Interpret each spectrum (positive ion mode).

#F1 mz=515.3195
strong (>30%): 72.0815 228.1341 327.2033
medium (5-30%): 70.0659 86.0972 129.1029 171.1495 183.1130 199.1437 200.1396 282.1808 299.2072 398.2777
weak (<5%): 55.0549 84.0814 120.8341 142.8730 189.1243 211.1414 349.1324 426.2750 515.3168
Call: Likely formula C23H42N6O7 ([M+H]+, ion C23H43N6O7+). Estimated probability 0.81. Retention time: 2.2 min.
Structure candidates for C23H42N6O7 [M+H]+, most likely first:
  CC(NC(=O)C(NC(=O)C(C)NC(=O)CNC(=O)C(NC(=O)C(N)C(C)C)C(C)C)C(C)C)C(=O)O (in silico): 0.13
  other: 0.87

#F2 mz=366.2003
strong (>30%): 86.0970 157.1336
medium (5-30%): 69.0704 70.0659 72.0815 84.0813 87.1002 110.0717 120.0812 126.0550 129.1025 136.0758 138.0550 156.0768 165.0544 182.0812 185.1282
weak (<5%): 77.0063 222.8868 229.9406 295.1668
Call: Fragment formulas: 157.1336 C8H17N2O+, 86.0970 C5H12N+, 70.0659 C4H8N+. Tentatively Ala-Ile-Tyr, CCC(C)C(NC(=O)C(C)N)C(=O)NC(Cc1ccc(O)cc1)C(=O)O or a related isomer (C18H27N3O5, [M+H]+). Estimated probability 0.52. Retention time: 2.2 min.
Structure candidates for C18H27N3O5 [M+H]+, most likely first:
  Ile-Ala-Tyr, CCC(C)C(N)C(=O)NC(C)C(=O)NC(Cc1ccc(O)cc1)C(=O)O: 0.17
  Ala-Ile-Tyr, CCC(C)C(NC(=O)C(C)N)C(=O)NC(Cc1ccc(O)cc1)C(=O)O: 0.10
  Leu-Ala-Tyr, CC(C)CC(N)C(=O)NC(C)C(=O)NC(Cc1ccc(O)cc1)C(=O)O: 0.06
  other: 0.67

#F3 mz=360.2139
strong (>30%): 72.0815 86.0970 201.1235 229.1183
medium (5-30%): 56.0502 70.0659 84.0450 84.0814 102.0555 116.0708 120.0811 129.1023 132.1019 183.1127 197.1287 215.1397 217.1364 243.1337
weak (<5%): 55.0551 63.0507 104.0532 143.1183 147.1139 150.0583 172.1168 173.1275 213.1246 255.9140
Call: Likely formula C16H29N3O6 ([M+H]+, ion C16H30N3O6+). This scan alone may not settle the call. Estimated probability 0.70. Retention time: 2.3 min.

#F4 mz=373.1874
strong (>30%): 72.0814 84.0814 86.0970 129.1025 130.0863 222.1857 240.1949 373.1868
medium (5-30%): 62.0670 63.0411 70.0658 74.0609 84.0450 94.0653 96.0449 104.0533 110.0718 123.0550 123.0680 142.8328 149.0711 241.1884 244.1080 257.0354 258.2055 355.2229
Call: Low-mass fragments fit 129.1025 C6H13N2O+, 86.0970 C5H12N+, 84.0814 C5H10N+. Often a marker: 86.0970 (leucine or isoleucine immonium), 84.0814 (lysine or pipecolate immonium); isomers are possible. Retention time: 2.2 min.

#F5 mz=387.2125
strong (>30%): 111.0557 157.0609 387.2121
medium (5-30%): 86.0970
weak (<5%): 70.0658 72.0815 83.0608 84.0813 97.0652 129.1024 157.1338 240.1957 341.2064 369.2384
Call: Assigned ions: 157.0609 C6H9N2O3+, 111.0557 C5H7N2O+, 86.0970 C5H12N+. Ion formula probably C18H31N2O7+. Estimated probability 0.60. Retention time: 2.2 min.

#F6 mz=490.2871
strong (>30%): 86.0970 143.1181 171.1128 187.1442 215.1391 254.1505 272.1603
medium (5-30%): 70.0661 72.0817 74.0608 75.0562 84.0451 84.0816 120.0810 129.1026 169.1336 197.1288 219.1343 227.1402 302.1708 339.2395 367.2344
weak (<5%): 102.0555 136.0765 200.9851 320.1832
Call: Main product ions: 272.1603 C12H22N3O4+, 254.1505 C12H20N3O3+, 187.1442 C9H19N2O2+, 171.1128 C8H15N2O2+, 143.1181 C7H15N2O+, 86.0970 C5H12N+. Ion formula probably C21H40N5O8+. Estimated probability 0.58. Retention time: 2.3 min.

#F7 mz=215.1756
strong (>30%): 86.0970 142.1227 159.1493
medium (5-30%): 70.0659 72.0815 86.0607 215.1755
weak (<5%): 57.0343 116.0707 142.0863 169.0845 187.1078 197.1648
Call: [M+H]+ of C11H22N2O2, probably N-[5-(propanoylamino)pentyl]propanamide, CCC(=O)NCCCCCNC(=O)CC. Estimated probability 0.74. Retention time: 2.1 min.
Structure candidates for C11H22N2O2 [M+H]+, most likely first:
  N-[5-(propanoylamino)pentyl]propanamide, CCC(=O)NCCCCCNC(=O)CC: 0.74
  other: 0.26

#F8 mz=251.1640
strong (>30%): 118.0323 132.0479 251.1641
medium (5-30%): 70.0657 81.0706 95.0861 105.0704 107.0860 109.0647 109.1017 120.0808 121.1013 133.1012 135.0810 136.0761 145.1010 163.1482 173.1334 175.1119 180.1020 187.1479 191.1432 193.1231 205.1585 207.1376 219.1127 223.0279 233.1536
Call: Precursor loses H2O to 233.1536, CH2O2 to 205.1585. Low-mass fragments fit 109.0647 C7H9O+, 107.0860 C8H11+, 81.0706 C6H9+. Retention time: 2.3 min.

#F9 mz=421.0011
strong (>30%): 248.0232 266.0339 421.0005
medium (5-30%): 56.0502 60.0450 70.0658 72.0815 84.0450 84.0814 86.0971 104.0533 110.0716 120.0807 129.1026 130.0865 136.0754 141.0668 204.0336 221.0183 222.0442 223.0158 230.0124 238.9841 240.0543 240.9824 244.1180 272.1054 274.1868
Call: Low-mass fragments fit 86.0971 C5H12N+, 72.0815 C4H10N+, 70.0658 C4H8N+. Often a marker: 86.0971 (leucine or isoleucine immonium), 70.0658 (proline immonium); isomers are possible. Retention time: 2.2 min.

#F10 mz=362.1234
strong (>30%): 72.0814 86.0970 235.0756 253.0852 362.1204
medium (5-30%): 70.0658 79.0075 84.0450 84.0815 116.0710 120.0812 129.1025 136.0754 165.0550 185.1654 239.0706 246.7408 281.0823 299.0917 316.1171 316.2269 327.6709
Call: Main product ions: 299.0917 C17H15O5+, 235.0756 C16H11O2+, 86.0970 C5H12N+, 84.0815 C5H10N+, 72.0814 C4H10N+, 70.0658 C4H8N+. Tentatively O=C(O)C(Cc1ccc(O)cc1)NC(Cc1ccc(O)c(O)c1)C(=O)O (C18H19NO7, [M+H]+). Estimated probability 0.51. Retention time: 2.2 min.
Structure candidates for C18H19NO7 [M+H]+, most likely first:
  O=C(O)C(Cc1ccc(O)cc1)NC(Cc1ccc(O)c(O)c1)C(=O)O: 0.51
  other: 0.49

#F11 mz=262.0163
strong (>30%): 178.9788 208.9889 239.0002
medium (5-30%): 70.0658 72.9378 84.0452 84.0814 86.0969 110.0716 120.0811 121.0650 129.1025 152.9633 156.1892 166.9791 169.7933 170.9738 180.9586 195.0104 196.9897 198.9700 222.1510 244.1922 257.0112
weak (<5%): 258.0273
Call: Probably not a sample metabolite as such: iron adduct ion, FeC11H12NO3+. Estimated probability 0.80. Retention time: 2.3 min.

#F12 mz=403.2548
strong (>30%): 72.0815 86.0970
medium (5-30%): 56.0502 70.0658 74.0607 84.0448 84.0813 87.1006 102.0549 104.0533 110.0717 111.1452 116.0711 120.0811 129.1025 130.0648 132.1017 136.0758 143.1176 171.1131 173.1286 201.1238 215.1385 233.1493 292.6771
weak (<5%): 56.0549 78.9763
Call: Fragments: 129.1025 C6H13N2O+, 86.0970 C5H12N+, 84.0813 C5H10N+, 72.0815 C4H10N+. Likely formula C18H34N4O6 ([M+H]+, ion C18H35N4O6+). Estimated probability 0.86. Retention time: 2.3 min.

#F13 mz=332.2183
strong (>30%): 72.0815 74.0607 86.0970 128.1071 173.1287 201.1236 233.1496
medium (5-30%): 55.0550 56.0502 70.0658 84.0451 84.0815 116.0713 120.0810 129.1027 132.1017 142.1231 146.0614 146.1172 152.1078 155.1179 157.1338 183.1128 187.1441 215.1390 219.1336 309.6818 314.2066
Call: Fragments: 233.1496 C10H21N2O4+, 201.1236 C9H17N2O3+, 173.1287 C8H17N2O2+, 86.0970 C5H12N+, 74.0607 C3H8NO+, 72.0815 C4H10N+. Likely formula C15H29N3O5 ([M+H]+, ion C15H30N3O5+). Estimated probability 0.98. Retention time: 2.2 min.
Structure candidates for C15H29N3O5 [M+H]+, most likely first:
  Leu-Thr-Val, CC(C)CC(N)C(=O)NC(C(=O)NC(C(=O)O)C(C)C)C(C)O: 0.07
  Val-Thr-Leu, CC(C)CC(NC(=O)C(NC(=O)C(N)C(C)C)C(C)O)C(=O)O: 0.07
  other: 0.86

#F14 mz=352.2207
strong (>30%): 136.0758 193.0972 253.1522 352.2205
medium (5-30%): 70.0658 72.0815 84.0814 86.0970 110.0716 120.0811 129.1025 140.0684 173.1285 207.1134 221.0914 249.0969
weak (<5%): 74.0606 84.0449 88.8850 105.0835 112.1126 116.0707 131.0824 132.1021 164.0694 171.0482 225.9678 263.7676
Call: Main product ions: 253.1522 C11H22N2NaO3+, 193.0972 C10H13N2O2+, 136.0758 C8H10NO+, 86.0970 C5H12N+. Ion formula probably C16H31N3NaO4+. Estimated probability 0.74. Retention time: 2.3 min.

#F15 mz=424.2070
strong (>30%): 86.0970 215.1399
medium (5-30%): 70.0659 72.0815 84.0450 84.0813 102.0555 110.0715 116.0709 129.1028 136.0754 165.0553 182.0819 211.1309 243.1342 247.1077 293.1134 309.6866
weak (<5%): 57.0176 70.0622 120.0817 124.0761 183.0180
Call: Main product ions: 293.1134 C14H17N2O5+, 243.1342 C11H19N2O4+, 215.1399 C10H19N2O3+, 182.0819 C9H12NO3+, 86.0970 C5H12N+, 72.0815 C4H10N+. Tentatively Glu-Leu-Tyr, CC(C)CC(NC(=O)C(N)CCC(=O)O)C(=O)NC(Cc1ccc(O)cc1)C(=O)O or a related isomer (C20H29N3O7, [M+H]+). Likely class: Polypeptides. Estimated probability 0.52. Retention time: 2.1 min.
Structure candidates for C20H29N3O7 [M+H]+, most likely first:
  Glu-Leu-Tyr, CC(C)CC(NC(=O)C(N)CCC(=O)O)C(=O)NC(Cc1ccc(O)cc1)C(=O)O: 0.07
  Leu-Glu-Tyr, CC(C)CC(N)C(=O)NC(CCC(=O)O)C(=O)NC(Cc1ccc(O)cc1)C(=O)O: 0.05
  Glu-Ile-Tyr, CCC(C)C(NC(=O)C(N)CCC(=O)O)C(=O)NC(Cc1ccc(O)cc1)C(=O)O: 0.04
  Ile-Glu-Tyr, CCC(C)C(N)C(=O)NC(CCC(=O)O)C(=O)NC(Cc1ccc(O)cc1)C(=O)O: 0.03
  other: 0.81

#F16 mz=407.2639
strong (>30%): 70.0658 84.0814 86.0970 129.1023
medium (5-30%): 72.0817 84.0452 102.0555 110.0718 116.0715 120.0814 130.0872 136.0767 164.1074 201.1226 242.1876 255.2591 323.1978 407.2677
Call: Main product ions: 323.1978 C17H27N2O4+, 129.1023 C6H13N2O+, 120.0814 C8H10N+, 86.0970 C5H12N+, 84.0814 C5H10N+, 70.0658 C4H8N+. Likely formula C21H34N4O4 ([M+H]+, ion C21H35N4O4+). Estimated probability 0.97. Retention time: 2.3 min.
Structure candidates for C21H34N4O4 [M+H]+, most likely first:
  Lys-Leu-Phe, CC(C)CC(NC(=O)C(N)CCCCN)C(=O)NC(Cc1ccccc1)C(=O)O: 0.17
  Lys-Ile-Phe, CCC(C)C(NC(=O)C(N)CCCCN)C(=O)NC(Cc1ccccc1)C(=O)O: 0.12
  Leu-Lys-Phe, CC(C)CC(N)C(=O)NC(CCCCN)C(=O)NC(Cc1ccccc1)C(=O)O: 0.05
  other: 0.66

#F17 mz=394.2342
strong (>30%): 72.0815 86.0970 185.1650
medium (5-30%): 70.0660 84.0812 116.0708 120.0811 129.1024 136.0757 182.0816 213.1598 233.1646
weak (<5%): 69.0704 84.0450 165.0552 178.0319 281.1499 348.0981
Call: Tentatively Leu-Val-Tyr, CC(C)CC(N)C(=O)NC(C(=O)NC(Cc1ccc(O)cc1)C(=O)O)C(C)C or a related isomer (C20H31N3O5, [M+H]+). Estimated probability 0.52. Retention time: 2.2 min.
Structure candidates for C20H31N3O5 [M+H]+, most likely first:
  Leu-Val-Tyr, CC(C)CC(N)C(=O)NC(C(=O)NC(Cc1ccc(O)cc1)C(=O)O)C(C)C: 0.41
  Ile-Val-Tyr, CCC(C)C(N)C(=O)NC(C(=O)NC(Cc1ccc(O)cc1)C(=O)O)C(C)C: 0.12
  other: 0.47

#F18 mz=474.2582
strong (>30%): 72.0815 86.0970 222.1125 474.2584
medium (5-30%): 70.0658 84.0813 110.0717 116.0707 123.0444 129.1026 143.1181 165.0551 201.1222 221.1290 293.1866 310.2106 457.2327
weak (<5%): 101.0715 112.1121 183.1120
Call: Fragments: 222.1125 C12H16NO3+, 86.0970 C5H12N+, 72.0815 C4H10N+. Tentatively NCCCCN(CCCNC(=O)CCc1ccc(O)c(O)c1)C(=O)CCc1ccc(O)c(O)c1 or a related isomer (C25H35N3O6, [M+H]+). Likely class: Phenols. Estimated probability 0.52. Retention time: 2.3 min.
Structure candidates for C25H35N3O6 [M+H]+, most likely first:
  NCCCCN(CCCNC(=O)CCc1ccc(O)c(O)c1)C(=O)CCc1ccc(O)c(O)c1: 0.31
  Di-dihydrocaffeoyl spermidine, O=C(CCc1ccc(O)c(O)c1)NCCCCNCCCNC(=O)CCc1ccc(O)c(O)c1: 0.14
  NCCCN(CCCCNC(=O)CCc1ccc(O)c(O)c1)C(=O)CCc1ccc(O)c(O)c1: 0.07
  NCCCNCCCCN(C(=O)CCc1ccc(O)c(O)c1)C(=O)CCc1ccc(O)c(O)c1: 0.06
  other: 0.42

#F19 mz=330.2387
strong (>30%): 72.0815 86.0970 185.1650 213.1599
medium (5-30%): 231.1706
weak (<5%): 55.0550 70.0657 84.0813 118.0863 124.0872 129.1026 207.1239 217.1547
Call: Main product ions: 185.1650 C10H21N2O+, 86.0970 C5H12N+, 72.0815 C4H10N+. Likely formula C16H31N3O4 ([M+H]+, ion C16H32N3O4+). Likely class: Polypeptides. Estimated probability 1.00. Retention time: 2.3 min.
Structure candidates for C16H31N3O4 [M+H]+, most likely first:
  Leu-Val-Val, CC(C)CC(N)C(=O)NC(C(=O)NC(C(=O)O)C(C)C)C(C)C: 0.11
  Ile-Val-Val, CCC(C)C(N)C(=O)NC(C(=O)NC(C(=O)O)C(C)C)C(C)C: 0.05
  Val-Ile-Val, CCC(C)C(NC(=O)C(N)C(C)C)C(=O)NC(C(=O)O)C(C)C: 0.05
  Val-Leu-Val, CC(C)CC(NC(=O)C(N)C(C)C)C(=O)NC(C(=O)O)C(C)C: 0.03
  other: 0.76

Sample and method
Organism: Homo sapiens
MS platform: Q Exactive
Time: visit T3
Extract: methanol-water (1:1)
Treatment: anti-inflammatory diet
Method: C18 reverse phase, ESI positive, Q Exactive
Material: feces
Clinical group: rheumatoid arthritis
Project: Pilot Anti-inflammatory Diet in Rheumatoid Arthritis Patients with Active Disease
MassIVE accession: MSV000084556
